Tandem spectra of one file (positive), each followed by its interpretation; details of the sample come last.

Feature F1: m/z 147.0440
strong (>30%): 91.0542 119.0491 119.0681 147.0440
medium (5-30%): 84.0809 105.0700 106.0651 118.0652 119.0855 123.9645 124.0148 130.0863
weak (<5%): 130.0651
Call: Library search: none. No confident formula. Neutral losses: CO to 119.0491. By mass alone: 91.0542 C7H7+, 84.0809 C5H10N+. RT = 179 s

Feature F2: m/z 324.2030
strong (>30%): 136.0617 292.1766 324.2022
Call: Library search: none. Tentative formulas, best first: C15H26N5O3+ 0.74. The first would be C15H25N5O3 as [M+H]+. If C15H26N5O3+: assigned ions: 292.1766 C14H22N5O2+, 136.0617 C5H6N5+. Neutral losses: CH4O to 292.1766. RT = 176 s

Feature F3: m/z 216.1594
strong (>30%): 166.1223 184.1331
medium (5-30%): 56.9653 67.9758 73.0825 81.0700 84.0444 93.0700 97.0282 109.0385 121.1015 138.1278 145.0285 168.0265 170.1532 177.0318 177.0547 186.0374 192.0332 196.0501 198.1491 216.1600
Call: Likely formula C11H21NO3 ([M+H]+, ion C11H22NO3+). Estimated probability 0.76. RT = 173 s.
Annotated peaks: 216.1600 = C11H22NO3+ precursor | 198.1491 = C11H20NO2+ | 184.1331 = C10H18NO2+ | 170.1532 = C10H20NO+ | 166.1223 = C10H16NO+ | 138.1278 = C9H16N+ | 97.0282 = C5H5O2+ | 93.0700 = C7H9+ | 84.0444 = C4H6NO+ | 81.0700 = C6H9+

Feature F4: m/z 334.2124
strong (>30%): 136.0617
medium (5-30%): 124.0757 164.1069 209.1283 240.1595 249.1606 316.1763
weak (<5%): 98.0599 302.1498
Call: Composition C18H28N3O3+; not identified further. This scan alone may not settle the call. RT = 178 s

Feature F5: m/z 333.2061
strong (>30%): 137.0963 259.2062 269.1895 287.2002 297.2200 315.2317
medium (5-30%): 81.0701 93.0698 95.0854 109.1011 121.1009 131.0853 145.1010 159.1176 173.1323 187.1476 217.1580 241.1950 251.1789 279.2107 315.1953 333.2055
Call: Likely formula C20H28O4 ([M+H]+, ion C20H29O4+). Estimated probability 0.72. RT = 184 s.
Annotated peaks: 333.2055 = C20H29O4+ precursor | 315.1953 = C20H27O3+ | 287.2002 = C19H27O2+ | 269.1895 = C19H25O+ | 259.2062 = C18H27O+ | 251.1789 = C19H23+ | 241.1950 = C18H25+ | 217.1580 = C15H21O+ | 187.1476 = C14H19+ | 173.1323 = C13H17+ | 159.1176 = C12H15+ | 145.1010 = C11H13+ | 137.0963 = C9H13O+ | 131.0853 = C10H11+ | 109.1011 = C8H13+ | 95.0854 = C7H11+ | 93.0698 = C7H9+ | 81.0701 = C6H9+
Ranked candidates for C20H28O4 [M+H]+: 12% Gibberellin A12, C=C1CC23CC1CCC2C1(C)CCCC(C)(C(=O)O)C1C3C(=O)O | 88% not listed

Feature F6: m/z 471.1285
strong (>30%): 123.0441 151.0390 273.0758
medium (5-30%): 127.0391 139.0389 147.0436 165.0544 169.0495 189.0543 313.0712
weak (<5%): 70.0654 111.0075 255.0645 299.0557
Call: Ion formula probably C24H23O10+. Estimated probability 0.82. RT = 167 s.
Annotated peaks: 313.0712 = C17H13O6+ | 299.0557 = C16H11O6+ | 273.0758 = C15H13O5+ | 189.0543 = C11H9O3+ | 169.0495 = C8H9O4+ | 165.0544 = C9H9O3+ | 151.0390 = C8H7O3+ | 147.0436 = C9H7O2+ | 139.0389 = C7H7O3+ | 127.0391 = C6H7O3+ | 123.0441 = C7H7O2+

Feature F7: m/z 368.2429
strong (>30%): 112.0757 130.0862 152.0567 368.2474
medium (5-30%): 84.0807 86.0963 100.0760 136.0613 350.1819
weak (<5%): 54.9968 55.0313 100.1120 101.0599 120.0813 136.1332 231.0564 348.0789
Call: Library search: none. No confident formula. By mass alone: 136.0613 C5H6N5+, 130.0862 C6H12NO2+, 112.0757 C6H10NO+, 100.0760 C5H10NO+, 86.0963 C5H12N+, 84.0807 C5H10N+. RT = 183 s

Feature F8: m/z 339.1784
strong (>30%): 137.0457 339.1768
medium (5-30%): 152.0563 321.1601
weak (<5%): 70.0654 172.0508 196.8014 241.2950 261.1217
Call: Ion formula probably C16H28NaO6+. This scan alone may not settle the call. RT = 164 s

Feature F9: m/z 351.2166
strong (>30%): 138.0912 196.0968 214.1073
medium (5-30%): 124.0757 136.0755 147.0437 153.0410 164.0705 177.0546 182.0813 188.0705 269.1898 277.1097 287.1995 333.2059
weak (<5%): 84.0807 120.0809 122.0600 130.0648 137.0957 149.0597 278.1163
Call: Composition C20H31O5+; not identified further. This scan alone may not settle the call. Some main peaks are unassigned, so the spectrum may be mixed. RT = 185 s

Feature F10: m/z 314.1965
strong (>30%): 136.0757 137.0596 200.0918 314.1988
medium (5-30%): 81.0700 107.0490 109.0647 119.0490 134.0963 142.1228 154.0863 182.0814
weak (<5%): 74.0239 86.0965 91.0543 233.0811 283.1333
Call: Ion formula probably C16H28NO5+. This scan alone may not settle the call. Estimated probability 0.86. RT = 167 s.
Annotated peaks: 314.1988 = C16H28NO5+ precursor | 200.0918 = C9H14NO4+ | 182.0814 = C9H12NO3+ | 154.0863 = C8H12NO2+ | 142.1228 = C8H16NO+ | 137.0596 = C8H9O2+ | 136.0757 = C8H10NO+ | 134.0963 = C9H12N+ | 119.0490 = C8H7O+ | 109.0647 = C7H9O+ | 107.0490 = C7H7O+ | 86.0965 = C5H12N+ | 81.0700 = C6H9+

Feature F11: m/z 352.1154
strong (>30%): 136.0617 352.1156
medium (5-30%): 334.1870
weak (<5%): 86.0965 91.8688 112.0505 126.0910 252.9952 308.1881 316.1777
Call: Composition C18H19NNaO5+; not identified further. This ion alone may not settle the call. RT = 175 s

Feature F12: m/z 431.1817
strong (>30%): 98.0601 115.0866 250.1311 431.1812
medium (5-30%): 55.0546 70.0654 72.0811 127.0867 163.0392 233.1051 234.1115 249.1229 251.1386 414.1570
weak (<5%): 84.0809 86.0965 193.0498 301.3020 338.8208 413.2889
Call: Ion formula probably C22H27N2O7+. Estimated probability 0.59. RT = 166 s.
Annotated peaks: 431.1812 = C22H27N2O7+ precursor | 251.1386 = C13H19N2O3+ | 250.1311 = C13H18N2O3+• | 249.1229 = C13H17N2O3+ | 234.1115 = C13H16NO3+ | 193.0498 = C10H9O4+ | 163.0392 = C9H7O3+ | 127.0867 = C6H11N2O+ | 115.0866 = C5H11N2O+ | 98.0601 = C5H8NO+ | 86.0965 = C5H12N+ | 84.0809 = C5H10N+ | 72.0811 = C4H10N+ | 70.0654 = C4H8N+ | 55.0546 = C4H7+

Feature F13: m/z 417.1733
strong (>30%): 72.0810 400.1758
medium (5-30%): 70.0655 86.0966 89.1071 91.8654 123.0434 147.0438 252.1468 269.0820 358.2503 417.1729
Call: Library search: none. No confident formula. By mass alone: 89.1071 C4H13N2+, 86.0966 C5H12N+, 72.0810 C4H10N+, 70.0655 C4H8N+. RT = 165 s

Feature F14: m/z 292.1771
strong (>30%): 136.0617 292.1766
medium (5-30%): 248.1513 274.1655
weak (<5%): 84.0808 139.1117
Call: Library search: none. Tentative formulas, best first: C14H22N5O2+ 0.67. The first would be C14H21N5O2 as [M+H]+. If C14H22N5O2+: assigned ions: 274.1655 C14H20N5O+, 248.1513 C12H18N5O+, 139.1117 C9H15O+, 136.0617 C5H6N5+, 84.0808 C5H10N+. Neutral losses: H2O to 274.1655. RT = 165 s

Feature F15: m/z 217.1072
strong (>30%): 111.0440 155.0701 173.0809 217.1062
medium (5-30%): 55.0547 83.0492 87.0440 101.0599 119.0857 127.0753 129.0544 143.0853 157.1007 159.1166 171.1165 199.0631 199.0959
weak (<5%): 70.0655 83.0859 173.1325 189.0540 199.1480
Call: Likely formula C10H16O5 ([M+H]+, ion C10H17O5+). Estimated probability 0.74. RT = 167 s.
Annotated peaks: 217.1062 = C10H17O5+ precursor | 199.0959 = C10H15O4+ | 173.0809 = C8H13O4+ | 155.0701 = C8H11O3+ | 129.0544 = C6H9O3+ | 127.0753 = C7H11O2+ | 119.0857 = C9H11+ | 111.0440 = C6H7O2+ | 101.0599 = C5H9O2+ | 87.0440 = C4H7O2+ | 83.0492 = C5H7O+ | 55.0547 = C4H7+
Ranked candidates: 30% Lactone G (AA-DEG), O=C1CCCCC(=O)OCCOCCO1 as [M+H]+ | 6% bis(2-hydroxyethyl) hexanedioate, O=C(CCCCC(=O)OCCO)OCCO as [M+H-H2O]+ | 64% not listed

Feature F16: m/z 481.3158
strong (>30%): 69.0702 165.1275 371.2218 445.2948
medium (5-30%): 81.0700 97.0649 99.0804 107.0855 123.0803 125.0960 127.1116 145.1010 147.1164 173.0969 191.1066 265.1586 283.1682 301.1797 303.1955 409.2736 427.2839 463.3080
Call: Likely Ecdysterone, CC(C)(O)CCC(O)C(C)(O)C1CCC2(O)C3=CC(=O)C4CC(O)C(O)CC4(C)C3CCC12C (C27H44O7, [M+H]+). Likely class: Steroids and steroid derivatives. Estimated probability 0.76. RT = 184 s.
Annotated peaks: 445.2948 = C27H41O5+ | 427.2839 = C27H39O4+ | 409.2736 = C27H37O3+ | 303.1955 = C19H27O3+ | 191.1066 = C12H15O2+ | 173.0969 = C12H13O+ | 165.1275 = C11H17O+ | 145.1010 = C11H13+ | 127.1116 = C8H15O+ | 125.0960 = C8H13O+ | 123.0803 = C8H11O+ | 107.0855 = C8H11+ | 99.0804 = C6H11O+ | 97.0649 = C6H9O+ | 81.0700 = C6H9+ | 69.0702 = C5H9+
Ranked candidates for C27H44O7 [M+H]+: 76% Ecdysterone, CC(C)(O)CCC(O)C(C)(O)C1CCC2(O)C3=CC(=O)C4CC(O)C(O)CC4(C)C3CCC12C | 3% CC(C)(O)CCC(O)C(C)(O)C1CCC(=O)C23CC(=O)C4CC(O)C(O)CC4(C)C2CCC13C | 21% not listed

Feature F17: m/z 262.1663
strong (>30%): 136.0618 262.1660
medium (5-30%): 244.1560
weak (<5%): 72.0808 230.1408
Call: Likely CCCCCC=CCNc1nc2[nH]cnc2c(=O)[nH]1 (C13H19N5O, [M+H]+). Likely class: Imidazopyrimidines. Estimated probability 0.75. RT = 180 s.
Annotated peaks: 262.1660 = C13H20N5O+ precursor | 244.1560 = C13H18N5+ | 136.0618 = C5H6N5+
Ranked candidates for C13H19N5O [M+H]+: 75% CCCCCC=CCNc1nc2[nH]cnc2c(=O)[nH]1 | 5% N-(7H-purin-6-yl)octanamide, CCCCCCCC(=O)Nc1ncnc2nc[nH]c12 | 20% not listed

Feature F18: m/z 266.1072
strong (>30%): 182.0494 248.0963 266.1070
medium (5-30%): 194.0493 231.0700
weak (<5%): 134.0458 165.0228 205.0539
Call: Likely CSc1nc(NCC=C(C)CO)c2[nH]cnc2n1 (C11H15N5OS, [M+H]+). Likely class: Imidazopyrimidines. Estimated probability 0.80. RT = 180 s.
Annotated peaks: 266.1070 = C11H16N5OS+ precursor | 248.0963 = C11H14N5S+ | 231.0700 = C11H11N4S+ | 194.0493 = C7H8N5S+ from *CNc1nc(SC)nc2nc[nH]c12 | 182.0494 = C6H8N5S+ from *Nc1nc(SC)nc2nc[nH]c12 | 165.0228 = C6H5N4S+ from *c1nc(SC)nc2nc[nH]c12 | 134.0458 = C5H4N5+
Ranked candidates for C11H15N5OS [M+H]+: 80% CSc1nc(NCC=C(C)CO)c2[nH]cnc2n1 | 20% not listed

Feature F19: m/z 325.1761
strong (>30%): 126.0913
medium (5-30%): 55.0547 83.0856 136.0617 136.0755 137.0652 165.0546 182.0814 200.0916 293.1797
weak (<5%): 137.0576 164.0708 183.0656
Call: Ion formula probably C16H25N2O5+. Estimated probability 0.58. RT = 174 s.
Annotated peaks: 200.0916 = C9H14NO4+ | 183.0656 = C9H11O4+ | 182.0814 = C9H12NO3+ | 165.0546 = C9H9O3+ | 164.0708 = C9H10NO2+ | 136.0755 = C8H10NO+ | 126.0913 = C7H12NO+ | 83.0856 = C6H11+ | 55.0547 = C4H7+

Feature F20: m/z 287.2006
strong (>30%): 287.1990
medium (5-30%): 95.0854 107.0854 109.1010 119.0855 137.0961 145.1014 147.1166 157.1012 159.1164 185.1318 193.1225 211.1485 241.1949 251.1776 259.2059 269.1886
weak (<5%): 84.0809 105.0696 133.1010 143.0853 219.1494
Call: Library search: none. No confident formula. Neutral losses: CO to 259.2059, CH2O2 to 241.1949. By mass alone: 159.1164 C12H15+, 157.1012 C12H13+, 145.1014 C11H13+, 143.0853 C11H11+, 137.0961 C9H13O+, 119.0855 C9H11+, 109.1010 C8H13+, 107.0854 C8H11+, 105.0696 C8H9+, 95.0854 C7H11+, 84.0809 C5H10N+. RT = 184 s

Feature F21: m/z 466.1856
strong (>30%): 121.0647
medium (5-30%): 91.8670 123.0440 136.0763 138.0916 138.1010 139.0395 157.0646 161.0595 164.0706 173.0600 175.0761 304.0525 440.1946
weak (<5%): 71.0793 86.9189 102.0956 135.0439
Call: Likely formula C26H27NO7 ([M+H]+, ion C26H28NO7+). Estimated probability 0.77. RT = 177 s.
Annotated peaks: 175.0761 = C11H11O2+ | 173.0600 = C11H9O2+ | 164.0706 = C9H10NO2+ | 161.0595 = C10H9O2+ | 157.0646 = C11H9O+ | 139.0395 = C7H7O3+ | 138.0916 = C8H12NO+ | 136.0763 = C8H10NO+ | 135.0439 = C8H7O2+ | 123.0440 = C7H7O2+ | 121.0647 = C8H9O+
Ranked candidates for C26H27NO7 [M+H]+: 13% O=C(NCCc1ccc(O)cc1)C1Cc2cc(O)c(O)cc2C(c2ccc(O)c(O)c2)C1CO (in silico) | 87% not listed

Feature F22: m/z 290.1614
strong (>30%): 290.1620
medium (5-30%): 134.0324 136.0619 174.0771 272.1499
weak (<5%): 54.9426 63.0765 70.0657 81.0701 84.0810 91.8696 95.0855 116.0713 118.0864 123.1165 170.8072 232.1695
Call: Ion formula probably C14H20N5O2+. This scan alone may not settle the call. Estimated probability 0.73. RT = 167 s.
Annotated peaks: 290.1620 = C14H20N5O2+ precursor | 272.1499 = C14H18N5O+ | 174.0771 = C8H8N5+ | 136.0619 = C5H6N5+ | 123.1165 = C9H15+ | 118.0864 = C5H12NO2+ | 116.0713 = C5H10NO2+ | 95.0855 = C7H11+ | 84.0810 = C5H10N+ | 81.0701 = C6H9+ | 70.0657 = C4H8N+
Ranked candidates for C14H19N5O2 [M+H]+: 13% CCCCCC(O)C(O)c1cnc2c3[nH]cnc3ncn12 (in silico) | 87% not listed

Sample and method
Source given for the study: environmental samples
Acquired on: Q Exactive
Study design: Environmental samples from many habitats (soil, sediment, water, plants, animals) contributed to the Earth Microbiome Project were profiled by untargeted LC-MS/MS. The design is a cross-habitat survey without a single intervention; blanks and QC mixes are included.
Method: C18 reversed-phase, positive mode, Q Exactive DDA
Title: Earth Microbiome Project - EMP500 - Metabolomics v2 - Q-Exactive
